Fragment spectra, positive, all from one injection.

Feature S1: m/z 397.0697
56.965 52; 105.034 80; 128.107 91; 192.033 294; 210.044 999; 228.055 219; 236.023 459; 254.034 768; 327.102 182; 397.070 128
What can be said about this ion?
Candidate ion formulas, none certain: C16H17N2O8S+, score 0.37. Retention time: 1.4 min.

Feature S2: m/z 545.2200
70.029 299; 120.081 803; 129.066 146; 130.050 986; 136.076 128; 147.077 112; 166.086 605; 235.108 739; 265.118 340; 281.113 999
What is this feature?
Fragments with one fitting formula: 147.077 C5H11N2O3+, 130.050 C5H8NO3+, 129.066 C5H9N2O2+, 120.081 C8H10N+, 70.029 C3H4NO+. Retention time: 1.5 min.

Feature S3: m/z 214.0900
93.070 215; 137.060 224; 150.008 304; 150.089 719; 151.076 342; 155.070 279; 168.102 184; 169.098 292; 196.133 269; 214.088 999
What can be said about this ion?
Fragments with one fitting formula: 93.070 C7H9+. Retention time: 1.4 min.

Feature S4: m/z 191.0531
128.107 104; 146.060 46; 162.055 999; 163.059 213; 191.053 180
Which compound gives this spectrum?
[M+H]+ of C10H7NO3, probably Kynurenic acid, O=C(O)c1cc(=O)c2ccccc2[nH]1. The selected precursor is its M+1 isotope peak. Confidence 0.72. Retention time: 1.4 min.

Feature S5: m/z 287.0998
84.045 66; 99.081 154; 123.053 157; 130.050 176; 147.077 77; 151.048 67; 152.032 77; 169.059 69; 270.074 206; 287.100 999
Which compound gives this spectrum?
[M+Na]+ of C13H16N2O4; best candidate, uncertain: Phenylacetylglutamine, NC(=O)CCC(NC(=O)Cc1ccccc1)C(=O)O. Likely class: Carboxylic acids and derivatives. Confidence 0.65. Retention time: 1.4 min.
Candidates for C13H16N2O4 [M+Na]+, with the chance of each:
- Phenylacetylglutamine, NC(=O)CCC(NC(=O)Cc1ccccc1)C(=O)O (65%)
- other (35%)
Fragment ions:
- 287.100: precursor
- 270.074: C13H13NNaO4+ (loss of NH3)
- 169.059: C5H10N2NaO3+
- 152.032: C5H7NNaO3+
- 151.048: C5H8N2NaO2+
- 147.077: C5H11N2O3+
- 130.050: C5H8NO3+
- 123.053: C4H8N2NaO+
- 99.081: C6H11O+
- 84.045: C4H6NO+

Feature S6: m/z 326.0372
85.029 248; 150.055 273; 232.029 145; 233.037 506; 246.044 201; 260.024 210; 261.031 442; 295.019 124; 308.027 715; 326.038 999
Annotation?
[M+H]+ of C11H11N5O3S2, probably Urothion, CSc1c(C(O)CO)sc2nc3nc(N)[nH]c(=O)c3nc12. Confidence 0.77. Retention time: 1.4 min.
Candidates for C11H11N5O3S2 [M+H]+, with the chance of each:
- Urothion, CSc1c(C(O)CO)sc2nc3nc(N)[nH]c(=O)c3nc12 (77%)
- other (23%)
Fragment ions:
- 326.038: precursor
- 308.027: C11H10N5O2S2+ (loss of H2O)
- 295.019: C10H9N5O2S2+•
- 261.031: C10H7N5O2S+•
- 260.024: C10H6N5O2S+ (loss of CH6OS)
- 246.044: C10H8N5OS+ (loss of CH4O2S)
- 233.037: C9H7N5OS+•
- 232.029: C9H6N5OS+ (loss of C2H6O2S)
- 150.055: C8H8NO2+
- 85.029: C4H5O2+

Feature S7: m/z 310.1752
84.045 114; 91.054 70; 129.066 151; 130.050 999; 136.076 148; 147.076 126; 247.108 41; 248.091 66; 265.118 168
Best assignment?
Best ion formula, uncertain: C15H24N3O4+. Confidence 0.89. Retention time: 1.5 min.
Fragment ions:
- 265.118: C13H17N2O4+ (loss of C2H7N)
- 247.108: C13H15N2O3+ (loss of C2H9NO)
- 147.076: C5H11N2O3+
- 136.076: C8H10NO+
- 130.050: C5H8NO3+
- 129.066: C5H9N2O2+
- 91.054: C7H7+
- 84.045: C4H6NO+

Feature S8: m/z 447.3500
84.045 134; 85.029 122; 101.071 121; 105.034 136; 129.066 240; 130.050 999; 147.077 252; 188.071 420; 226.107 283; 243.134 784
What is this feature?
Fragments with one fitting formula: 147.077 C5H11N2O3+, 130.050 C5H8NO3+, 129.066 C5H9N2O2+, 101.071 C4H9N2O+, 85.029 C4H5O2+, 84.045 C4H6NO+. Retention time: 1.4 min.

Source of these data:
Organism or sample type: Homo sapiens
Acquired on: Q Exactive
Material: urine
Extract: methanol
Method: C18 positive ESI, Q Exactive
Clinical group: healthy
Dataset: Amerindians UrbanizationGradient
